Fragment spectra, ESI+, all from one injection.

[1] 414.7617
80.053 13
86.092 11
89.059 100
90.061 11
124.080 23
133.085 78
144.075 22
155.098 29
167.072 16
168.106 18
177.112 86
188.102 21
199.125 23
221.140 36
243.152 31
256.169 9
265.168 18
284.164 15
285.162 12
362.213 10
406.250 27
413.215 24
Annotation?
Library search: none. Formula: undetermined. By mass alone: 89.059 C4H9O2+. Possible markers: 89.059 (polyethylene glycol unit). Elutes at 3.1 min.

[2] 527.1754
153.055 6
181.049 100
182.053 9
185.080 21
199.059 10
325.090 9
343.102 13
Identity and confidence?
Tentatively COc1cc(C(=O)OCC2OC(Oc3cc(OC)c(OC)c(OC)c3)C(O)C(O)C2O)cc(OC)c1O or a related isomer (C24H30O13, [M+H]+). Class: Tannins. Elutes at 3.1 min.
Possible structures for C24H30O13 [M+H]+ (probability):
COc1cc(C(=O)OCC2OC(Oc3cc(OC)c(OC)c(OC)c3)C(O)C(O)C2O)cc(OC)c1O, p=12%
COc1cc(OC)c(OC2OC(COC(=O)c3cc(OC)c(O)c(OC)c3)C(O)C(O)C2O)c(OC)c1 (in silico), p=4%
something else, p=84%
Peaks:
153.055: C8H9O3+
181.049: C9H9O4+
185.080: C9H13O4+
199.059: C9H11O5+
325.090: C15H17O8+
343.102: C15H19O9+

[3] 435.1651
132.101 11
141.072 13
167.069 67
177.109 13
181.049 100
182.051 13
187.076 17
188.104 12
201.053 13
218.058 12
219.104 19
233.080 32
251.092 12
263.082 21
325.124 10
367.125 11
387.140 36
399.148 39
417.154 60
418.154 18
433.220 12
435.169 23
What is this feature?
Ion C22H27O9+, likely [M+H]+ of C22H26O9; structure open. Elutes at 3.1 min.

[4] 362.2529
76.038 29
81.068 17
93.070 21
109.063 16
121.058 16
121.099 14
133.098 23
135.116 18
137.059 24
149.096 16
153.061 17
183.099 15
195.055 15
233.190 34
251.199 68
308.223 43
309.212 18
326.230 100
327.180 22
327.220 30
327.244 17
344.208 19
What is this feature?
Composition C18H36NO6+; not identified further. A better scan would help confirm this. Elutes at 3.1 min.

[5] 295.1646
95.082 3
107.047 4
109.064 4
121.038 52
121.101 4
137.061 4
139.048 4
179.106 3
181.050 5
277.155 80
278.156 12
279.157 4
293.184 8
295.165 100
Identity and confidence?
Ion C15H23N2O4+, likely [M+H]+ of C15H22N2O4; structure open. A better scan would help confirm this. Elutes at 3.1 min.
Peaks:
109.064: C7H9O+
121.101: C9H13+
179.106: C11H15O2+
181.050: C9H9O4+
277.155: C15H21N2O3+ (H2O lost)
295.165: precursor

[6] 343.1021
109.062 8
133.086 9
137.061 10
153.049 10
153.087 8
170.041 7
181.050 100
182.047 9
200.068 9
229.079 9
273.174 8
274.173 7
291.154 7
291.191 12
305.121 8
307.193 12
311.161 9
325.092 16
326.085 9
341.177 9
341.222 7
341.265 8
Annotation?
Tentative composition C15H19O9+. Elutes at 3.1 min.
Peaks:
133.086: C6H13O3+
181.050: C9H9O4+
325.092: C15H17O8+ (H2O lost)

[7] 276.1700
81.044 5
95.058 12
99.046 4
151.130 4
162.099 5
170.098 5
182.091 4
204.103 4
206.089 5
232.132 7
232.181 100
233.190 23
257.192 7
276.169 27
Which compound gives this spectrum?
Tentative composition C15H22N3O2+. Elutes at 3.1 min.
Peaks:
81.044: C4H5N2+
232.132: C14H18NO2+ (CH4N2 lost)
232.181: C14H22N3+ (CO2 lost)
276.169: precursor

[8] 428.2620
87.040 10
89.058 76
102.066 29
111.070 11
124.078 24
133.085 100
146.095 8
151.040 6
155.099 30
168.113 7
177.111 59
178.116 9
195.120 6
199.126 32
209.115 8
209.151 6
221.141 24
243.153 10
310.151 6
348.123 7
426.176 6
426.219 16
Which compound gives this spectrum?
Tentative composition C22H38NO7+. A better scan would help confirm this. Elutes at 3.2 min.

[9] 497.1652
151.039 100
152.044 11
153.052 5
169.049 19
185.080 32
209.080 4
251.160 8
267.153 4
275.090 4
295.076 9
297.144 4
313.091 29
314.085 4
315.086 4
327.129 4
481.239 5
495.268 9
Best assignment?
Tentatively COc1cc(C(=O)OCC2OC(Oc3cc(OC)c(OC)c(OC)c3)C(O)C(O)C2O)ccc1O or a related isomer (C23H28O12, [M+H]+). Elutes at 3.2 min.
Possible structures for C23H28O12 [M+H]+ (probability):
COc1cc(C(=O)OCC2OC(Oc3cc(OC)c(OC)c(OC)c3)C(O)C(O)C2O)ccc1O, p=35%
something else, p=65%
Peaks:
151.039: C8H7O3+
169.049: C8H9O4+
185.080: C9H13O4+
209.080: C11H13O4+
275.090: C15H15O5+
313.091: C14H17O8+
315.086: C17H15O6+
327.129: C12H23O10+

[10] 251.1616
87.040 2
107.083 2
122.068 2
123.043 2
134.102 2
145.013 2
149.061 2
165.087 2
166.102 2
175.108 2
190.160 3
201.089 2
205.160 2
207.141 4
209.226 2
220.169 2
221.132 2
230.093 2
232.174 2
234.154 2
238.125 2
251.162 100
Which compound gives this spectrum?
Tentative composition C13H24NaO3+. A better scan would help confirm this. Elutes at 3.2 min.

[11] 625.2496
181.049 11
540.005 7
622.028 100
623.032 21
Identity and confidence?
Tentative composition C30H41O14+. Much of the strong signal is not assigned to this ion. Elutes at 3.2 min.

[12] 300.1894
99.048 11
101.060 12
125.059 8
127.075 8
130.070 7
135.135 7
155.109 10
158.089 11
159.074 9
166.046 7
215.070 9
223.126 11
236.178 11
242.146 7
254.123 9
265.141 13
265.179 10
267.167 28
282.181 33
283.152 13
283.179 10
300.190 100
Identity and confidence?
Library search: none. Formula: undetermined. By mass alone: 101.060 C5H9O2+. Elutes at 3.2 min.

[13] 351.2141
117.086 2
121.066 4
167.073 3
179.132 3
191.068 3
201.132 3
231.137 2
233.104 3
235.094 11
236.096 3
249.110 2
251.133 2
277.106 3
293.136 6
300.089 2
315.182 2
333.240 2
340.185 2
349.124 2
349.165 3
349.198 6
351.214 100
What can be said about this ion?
Tentative composition C18H32NaO5+. The call may need more than this one scan. Elutes at 3.2 min.

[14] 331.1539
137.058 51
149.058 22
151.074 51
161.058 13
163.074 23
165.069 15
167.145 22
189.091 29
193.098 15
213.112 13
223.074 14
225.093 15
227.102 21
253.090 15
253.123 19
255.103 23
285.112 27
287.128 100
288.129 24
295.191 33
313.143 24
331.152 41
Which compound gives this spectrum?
Composition C19H23O5+; not identified further. A better scan would help confirm this. Elutes at 3.2 min.

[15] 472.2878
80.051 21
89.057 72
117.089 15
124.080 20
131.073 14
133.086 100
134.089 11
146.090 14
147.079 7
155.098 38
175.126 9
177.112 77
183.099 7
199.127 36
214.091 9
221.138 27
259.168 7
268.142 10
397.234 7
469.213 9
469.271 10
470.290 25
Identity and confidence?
Tentative composition C24H42NO8+. A better scan would help confirm this. Elutes at 3.2 min.

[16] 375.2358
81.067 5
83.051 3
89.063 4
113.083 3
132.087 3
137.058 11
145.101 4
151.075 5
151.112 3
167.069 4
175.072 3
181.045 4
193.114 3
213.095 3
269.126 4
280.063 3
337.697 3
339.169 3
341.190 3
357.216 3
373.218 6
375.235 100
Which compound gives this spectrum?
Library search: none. Formula: undetermined. By mass alone: 151.075 C9H11O2+, 145.101 C11H13+. Elutes at 3.3 min.

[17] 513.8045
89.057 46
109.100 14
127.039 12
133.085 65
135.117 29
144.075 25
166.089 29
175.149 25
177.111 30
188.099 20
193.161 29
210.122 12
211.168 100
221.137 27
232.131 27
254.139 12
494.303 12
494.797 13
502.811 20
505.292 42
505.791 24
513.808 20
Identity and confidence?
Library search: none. Formula: undetermined. By mass alone: 135.117 C10H15+, 127.039 C6H7O3+. Elutes at 3.3 min.

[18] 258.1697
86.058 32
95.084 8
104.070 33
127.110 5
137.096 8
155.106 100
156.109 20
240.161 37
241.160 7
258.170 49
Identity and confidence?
Ion C13H24NO4+, likely [M+H]+ of C13H23NO4; structure open. A better scan would help confirm this. Elutes at 3.3 min.
Peaks:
95.084: C7H11+
104.070: C4H10NO2+
137.096: C9H13O+
155.106: C9H15O2+
258.170: precursor

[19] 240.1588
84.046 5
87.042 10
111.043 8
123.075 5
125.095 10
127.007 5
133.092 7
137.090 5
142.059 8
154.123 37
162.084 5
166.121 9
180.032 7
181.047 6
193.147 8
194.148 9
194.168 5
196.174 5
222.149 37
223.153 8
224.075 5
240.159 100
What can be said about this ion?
Tentative composition C13H22NO3+. Elutes at 3.3 min.

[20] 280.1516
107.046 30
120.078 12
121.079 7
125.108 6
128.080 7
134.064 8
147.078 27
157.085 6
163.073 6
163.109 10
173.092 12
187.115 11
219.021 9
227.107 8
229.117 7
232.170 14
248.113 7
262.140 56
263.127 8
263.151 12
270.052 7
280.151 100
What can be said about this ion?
Tentative composition C13H23NNaO4+. Elutes at 3.3 min.
Peaks:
107.046: C5H8NaO+
120.078: C6H11NNa+
147.078: C8H12NaO+
157.085: C8H13O3+
163.073: C8H12NaO2+
163.109: C9H16NaO+
262.140: C13H21NNaO3+ (H2O lost)
280.151: precursor

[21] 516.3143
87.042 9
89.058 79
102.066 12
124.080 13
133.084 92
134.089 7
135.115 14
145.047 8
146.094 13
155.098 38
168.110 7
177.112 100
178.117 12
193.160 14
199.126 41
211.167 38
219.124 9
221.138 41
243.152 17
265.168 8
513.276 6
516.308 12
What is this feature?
Tentative composition C26H46NO9+. A better scan would help confirm this. Much of the strong signal is not assigned to this ion. Elutes at 3.3 min.

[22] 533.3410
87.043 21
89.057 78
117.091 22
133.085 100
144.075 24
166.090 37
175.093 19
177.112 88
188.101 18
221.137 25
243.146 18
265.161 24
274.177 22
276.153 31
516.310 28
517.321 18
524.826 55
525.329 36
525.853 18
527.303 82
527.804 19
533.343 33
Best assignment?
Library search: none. Formula: undetermined. By mass alone: 133.085 C6H13O3+, 117.091 C6H13O2+, 87.043 C4H7O2+. Possible markers: 133.085 (polyethylene glycol unit). Elutes at 3.3 min.
